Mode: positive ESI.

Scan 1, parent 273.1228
69.071: 5 = C5H9+ | 72.938: 4 | 86.097: 6 = C5H12N+
91.055: 7 = C7H7+ | 112.076: 6 = C6H10NO+ | 114.066: 6
121.065: 8 = C8H9O+ | 126.056: 5 = C6H8NO2+ | 130.066: 4 = C9H8N+
140.070: 6 = C7H10NO2+ | 141.079: 20 | 149.854: 3
183.092: 4 = C12H11N2+ | 185.107: 4 = C12H13N2+ | 195.092: 61 = C13H11N2+
209.108: 5 = C14H13N2+ | 225.102: 4 = C14H13N2O+ | 227.048: 4
228.112: 5 | 230.026: 6 | 235.871: 4
237.102: 12 = C15H13N2O+ | 255.113: 48 = C15H15N2O2+ | 273.123: 100 = precursor
Annotation?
Ion formula probably C15H17N2O3+. Retention 86 s.
Chance of each structure for C15H16N2O3 [M+H]+: 4-(9H-Pyrido[3,4-b]indol-1-yl)-1,2,4-butanetriol, OCC(O)CC(O)c1nccc2c1[nH]c1ccccc12 (0.41); not listed (0.59)

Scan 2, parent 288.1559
60.045: 100 = C2H6NO+ | 70.066: 11 = C4H8N+ | 86.097: 21 = C5H12N+
87.056: 3 | 105.066: 21 = C3H9N2O2+ | 130.065: 37 = C9H8N+
138.091: 5 = C8H12NO+ | 146.061: 4 | 152.046: 4 = C6H6N3O2+
153.049: 3 | 156.102: 29 = C8H14NO2+ | 225.124: 3
What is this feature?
Ion formula probably C12H22N3O5+. Another ion of the same compound would help confirm this. Retention 87 s.

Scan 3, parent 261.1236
70.066: 8 = C4H8N+ | 86.061: 14 = C4H8NO+ | 91.055: 4 = C7H7+
114.055: 16 = C5H8NO2+ | 120.081: 100 = C8H10N+ | 131.049: 4
136.076: 7 = C8H10NO+ | 160.112: 13 = C11H14N+ | 170.069: 5
170.096: 7 = C12H12N+ | 187.123: 54 = C12H15N2+ | 188.107: 8 = C12H14NO+
215.118: 64 = C13H15N2O+ | 243.113: 20 = C14H15N2O2+ | 261.124: 21 = precursor
Identity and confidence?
[M+H]+ of C14H16N2O3; probably cyclo(-L-Phe-D-6-Hyp), O=C1C(Cc2ccccc2)N=C(O)C2(O)CCCN12 or a near isomer. Retention 87 s.
Chance of each structure for C14H16N2O3 [M+H]+: cyclo(Phe-4-Hyp), O=C1C(Cc2ccccc2)N=C(O)C2CC(O)CN12 (0.30); cyclo(-L-Phe-D-6-Hyp), O=C1C(Cc2ccccc2)N=C(O)C2(O)CCCN12 (0.22); O=C1NC(Cc2ccccc2)C(=O)N2CCC(O)C12 (0.08); 3S-hydroxylcyclo(S-Pro-S-Phe), O=C1NC(Cc2ccccc2)C(=O)N2C(O)CCC12 (0.06); not listed (0.34)

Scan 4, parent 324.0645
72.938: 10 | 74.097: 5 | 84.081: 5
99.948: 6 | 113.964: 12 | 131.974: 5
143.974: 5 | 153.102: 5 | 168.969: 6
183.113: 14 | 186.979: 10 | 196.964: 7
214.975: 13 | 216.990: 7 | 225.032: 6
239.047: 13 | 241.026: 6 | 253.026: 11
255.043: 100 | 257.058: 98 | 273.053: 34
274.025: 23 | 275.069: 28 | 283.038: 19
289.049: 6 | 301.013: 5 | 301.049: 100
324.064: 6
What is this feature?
Likely iron adduct ion: FeC12H18N3O4+. Retention 87 s.

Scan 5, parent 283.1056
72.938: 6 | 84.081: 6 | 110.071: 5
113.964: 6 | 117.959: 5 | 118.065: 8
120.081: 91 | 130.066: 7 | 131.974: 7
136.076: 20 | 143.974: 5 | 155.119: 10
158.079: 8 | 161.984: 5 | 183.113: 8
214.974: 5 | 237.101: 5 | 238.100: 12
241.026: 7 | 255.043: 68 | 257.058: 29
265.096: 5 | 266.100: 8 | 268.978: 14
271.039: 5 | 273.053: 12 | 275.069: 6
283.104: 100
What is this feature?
Small ions: 136.076 C8H10NO+, 120.081 C8H10N+, 84.081 C5H10N+. Often a marker: 136.076 (tyrosine immonium), 120.081 (phenylalanine immonium); isomers are possible. Retention 88 s.

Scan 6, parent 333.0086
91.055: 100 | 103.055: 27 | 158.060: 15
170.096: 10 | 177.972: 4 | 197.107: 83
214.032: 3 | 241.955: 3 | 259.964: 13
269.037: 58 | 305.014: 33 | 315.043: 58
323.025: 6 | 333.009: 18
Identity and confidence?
Neutral losses: CO to 305.014. Small ions: 103.055 C8H7+, 91.055 C7H7+. Often a marker: 91.055 (benzyl or tropylium); isomers are possible. Retention 88 s.

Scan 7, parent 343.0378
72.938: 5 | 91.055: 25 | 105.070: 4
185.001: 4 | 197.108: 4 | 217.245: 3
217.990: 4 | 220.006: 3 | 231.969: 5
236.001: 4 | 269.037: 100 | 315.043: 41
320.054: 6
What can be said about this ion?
Neutral losses: CO to 315.043, C2H2O3 to 269.037. Small ions: 91.055 C7H7+. Often a marker: 91.055 (benzyl or tropylium); isomers are possible. Retention 88 s.

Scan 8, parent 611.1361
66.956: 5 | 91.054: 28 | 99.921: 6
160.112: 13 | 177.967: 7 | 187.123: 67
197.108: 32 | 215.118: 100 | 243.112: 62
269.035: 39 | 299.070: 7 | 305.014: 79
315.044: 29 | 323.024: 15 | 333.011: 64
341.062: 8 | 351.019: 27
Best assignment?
Small ions: 160.112 C11H14N+, 91.054 C7H7+. Often a marker: 91.054 (benzyl or tropylium); isomers are possible. Retention 89 s.

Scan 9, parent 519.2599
74.097: 9 = C4H12N+ | 86.097: 7 = C5H12N+ | 89.916: 5
107.049: 6 = C7H7O+ | 136.076: 26 = C8H10NO+ | 152.058: 44 = C7H8N2O2+•
171.113: 6 = C8H15N2O2+ | 187.123: 12 = C12H15N2+ | 215.118: 16 = C13H15N2O+
243.113: 100 = C14H15N2O2+ | 276.015: 6 | 277.155: 28 = C15H21N2O3+
299.066: 10 = C15H11N2O5+ | 303.336: 6 | 346.753: 5
413.207: 5 | 501.219: 7
What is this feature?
Ion formula probably C29H35N4O5+. Retention 89 s.

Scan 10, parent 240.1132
60.027: 1 | 60.030: 1 | 69.070: 1 = C5H9+
84.045: 1 = C4H6NO+ | 86.097: 3 | 99.056: 2 = C4H7N2O+
123.055: 2 = C6H7N2O+ | 127.051: 1 | 127.087: 1
129.066: 1 | 162.074: 1 | 167.118: 7
181.076: 19 = C12H9N2+ | 183.092: 1 = C12H11N2+ | 195.092: 3 = C13H11N2+
195.113: 2 | 198.104: 2 = C12H12N3+ | 212.120: 1
212.140: 1 | 222.066: 1 | 222.102: 2 = C14H12N3+
223.087: 17 = C14H11N2O+ | 223.107: 1 | 240.113: 100 = precursor
Annotation?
Likely formula C14H13N3O ([M+H]+, ion C14H14N3O+). Retention 89 s.

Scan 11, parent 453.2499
70.066: 25 = C4H8N+ | 152.058: 21 = C7H8N2O2+• | 158.112: 3
183.149: 9 = C10H19N2O+ | 187.123: 6 = C12H15N2+ | 211.144: 100 = C11H19N2O2+
215.117: 7 = C13H15N2O+ | 243.113: 40 = C14H15N2O2+ | 435.215: 5
Best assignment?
Ion formula probably C25H33N4O4+. Retention 90 s.

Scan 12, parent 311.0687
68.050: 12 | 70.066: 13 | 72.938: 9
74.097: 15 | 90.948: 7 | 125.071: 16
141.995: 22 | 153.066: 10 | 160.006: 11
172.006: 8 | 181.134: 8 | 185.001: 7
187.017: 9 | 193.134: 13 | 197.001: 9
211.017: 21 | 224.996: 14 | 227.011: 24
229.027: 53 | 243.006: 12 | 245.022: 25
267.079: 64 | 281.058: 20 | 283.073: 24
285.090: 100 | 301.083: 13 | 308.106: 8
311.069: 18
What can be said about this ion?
Likely iron adduct ion: FeC12H19N2O4+. Retention 90 s.

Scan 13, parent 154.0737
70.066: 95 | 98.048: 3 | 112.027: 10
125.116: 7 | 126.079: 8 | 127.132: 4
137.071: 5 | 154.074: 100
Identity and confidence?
Neutral losses: C3H6 to 112.027. Small ions: 137.071 C7H9N2O+. Retention 91 s.

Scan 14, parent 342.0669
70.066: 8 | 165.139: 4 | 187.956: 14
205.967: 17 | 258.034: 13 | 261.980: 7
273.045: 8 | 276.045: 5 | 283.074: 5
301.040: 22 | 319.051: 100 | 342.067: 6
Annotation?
Likely metal adduct ion. Retention 91 s.

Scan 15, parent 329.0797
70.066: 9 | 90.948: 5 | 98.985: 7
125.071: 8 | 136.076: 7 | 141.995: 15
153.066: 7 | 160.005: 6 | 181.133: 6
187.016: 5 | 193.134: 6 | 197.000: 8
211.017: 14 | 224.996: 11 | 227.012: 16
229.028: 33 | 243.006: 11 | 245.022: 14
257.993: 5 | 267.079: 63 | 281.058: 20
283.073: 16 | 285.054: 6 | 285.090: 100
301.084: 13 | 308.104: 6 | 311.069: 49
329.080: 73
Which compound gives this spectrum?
Neutral losses: H2O to 311.069, CO to 301.084, CO2 to 285.090. Small ions: 153.066 C7H9N2O2+, 136.076 C8H10NO+, 125.071 C6H9N2O+, 70.066 C4H8N+. Retention 92 s.

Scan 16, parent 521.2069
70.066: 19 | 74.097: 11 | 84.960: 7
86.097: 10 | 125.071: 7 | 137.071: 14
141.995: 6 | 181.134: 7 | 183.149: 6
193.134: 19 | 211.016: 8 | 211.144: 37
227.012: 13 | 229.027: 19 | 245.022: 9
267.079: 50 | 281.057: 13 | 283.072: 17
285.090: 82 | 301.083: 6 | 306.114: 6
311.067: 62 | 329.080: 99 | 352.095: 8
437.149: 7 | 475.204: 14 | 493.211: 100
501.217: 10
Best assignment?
Small ions: 137.071 C7H9N2O+, 125.071 C6H9N2O+, 86.097 C5H12N+, 74.097 C4H12N+, 70.066 C4H8N+. Often a marker: 70.066 (proline immonium); isomers are possible. Retention 92 s.

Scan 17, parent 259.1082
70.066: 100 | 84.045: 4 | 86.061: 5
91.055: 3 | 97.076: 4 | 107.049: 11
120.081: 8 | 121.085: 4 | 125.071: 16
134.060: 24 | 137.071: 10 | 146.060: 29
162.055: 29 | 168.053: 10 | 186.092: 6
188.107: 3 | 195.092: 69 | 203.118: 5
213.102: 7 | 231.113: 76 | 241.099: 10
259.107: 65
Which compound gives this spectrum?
Neutral losses: H2O to 241.099, CO to 231.113, CH2O2 + H2O to 195.092. Small ions: 146.060 C9H8NO+, 137.071 C7H9N2O+, 125.071 C6H9N2O+, 120.081 C8H10N+, 107.049 C7H7O+, 86.061 C4H8NO+. Retention 92 s.

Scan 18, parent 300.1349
70.066: 70 = C4H8N+ | 113.071: 13 = C5H9N2O+ | 120.081: 7 = C8H10N+
125.071: 4 | 130.065: 19 = C9H8N+ | 132.045: 3
139.087: 39 = C7H11N2O+ | 146.060: 16 = C9H8NO+ | 149.071: 3
150.079: 7 | 155.082: 35 = C7H11N2O2+ | 157.076: 57 = C10H9N2+
158.060: 16 = C10H8NO+ | 167.082: 28 = C8H11N2O2+ | 175.087: 63 = C10H11N2O+
179.082: 18 = C9H11N2O2+ | 185.071: 20 = C11H9N2O+ | 241.097: 4
254.129: 35 = C15H16N3O+ | 272.140: 4 | 282.124: 100 = C16H16N3O2+
300.134: 41 = precursor
Which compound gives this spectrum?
[M+H]+ of C16H17N3O3; a weak lead is O=C1C2CC3(O)c4ccccc4NC3N2C(=O)C2CCCN12 or something close to it. Retention 93 s.
Chance of each structure for C16H17N3O3 [M+H]+: O=C1C2CC3(O)c4ccccc4NC3N2C(=O)C2CCCN12 (0.53); not listed (0.47)

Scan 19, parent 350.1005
70.066: 9 = C4H8N+ | 74.097: 79 | 96.078: 13
130.065: 6 = C9H8N+ | 132.055: 50 | 139.999: 11
181.134: 9 | 185.021: 7 = C9H6NaO3+ | 193.133: 8
205.108: 8 | 209.128: 7 | 217.248: 35
223.001: 9 | 225.016: 12 = C11H6NaO4+ | 225.113: 7
227.032: 20 = C11H8NaO4+ | 241.010: 9 | 243.026: 7 = C11H8NaO5+
265.084: 48 = C15H14NaO3+ | 279.063: 20 = C15H12NaO4+ | 281.046: 6 = C16H9O5+
281.077: 18 | 283.095: 100 = C15H16NaO4+ | 299.088: 11
303.341: 6 | 309.074: 50 = C16H14NaO5+ | 327.085: 72
350.103: 9 = precursor
Best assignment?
Ion formula probably C18H17NNaO5+. Another ion of the same compound would help confirm this. Retention 94 s.

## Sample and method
Species: Bacillus subtilis
Study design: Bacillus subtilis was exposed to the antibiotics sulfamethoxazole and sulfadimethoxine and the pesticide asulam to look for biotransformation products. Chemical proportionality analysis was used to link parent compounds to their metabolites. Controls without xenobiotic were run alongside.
Treatment: untreated control
Study: ChemProp2-Xenobiotic Metabolism
Repository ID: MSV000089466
